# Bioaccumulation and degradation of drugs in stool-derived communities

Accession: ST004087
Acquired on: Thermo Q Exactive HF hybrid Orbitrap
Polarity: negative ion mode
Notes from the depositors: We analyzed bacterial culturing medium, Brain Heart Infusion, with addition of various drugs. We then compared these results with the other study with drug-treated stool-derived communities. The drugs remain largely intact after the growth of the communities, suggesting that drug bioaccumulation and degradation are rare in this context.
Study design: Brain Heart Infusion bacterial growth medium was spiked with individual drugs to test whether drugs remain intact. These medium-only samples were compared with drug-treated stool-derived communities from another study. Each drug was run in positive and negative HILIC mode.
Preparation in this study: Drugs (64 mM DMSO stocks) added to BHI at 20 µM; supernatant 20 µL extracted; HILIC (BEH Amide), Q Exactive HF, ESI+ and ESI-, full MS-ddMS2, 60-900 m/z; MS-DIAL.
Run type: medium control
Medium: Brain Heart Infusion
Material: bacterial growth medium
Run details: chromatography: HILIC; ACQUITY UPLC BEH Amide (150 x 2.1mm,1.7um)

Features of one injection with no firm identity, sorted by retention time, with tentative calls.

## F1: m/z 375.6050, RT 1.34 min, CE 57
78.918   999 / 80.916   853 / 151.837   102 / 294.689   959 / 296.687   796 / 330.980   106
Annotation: Likely inorganic or metal-containing ion.

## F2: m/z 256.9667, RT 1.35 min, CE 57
60.950   23 / 78.918   999 Br- / 144.153   31 / 148.880   26
Annotation: Tentative composition C6H10BrO6-.

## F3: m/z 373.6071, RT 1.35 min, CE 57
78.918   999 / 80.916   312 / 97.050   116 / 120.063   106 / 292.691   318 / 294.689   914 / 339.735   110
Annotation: Likely inorganic or metal-containing ion.
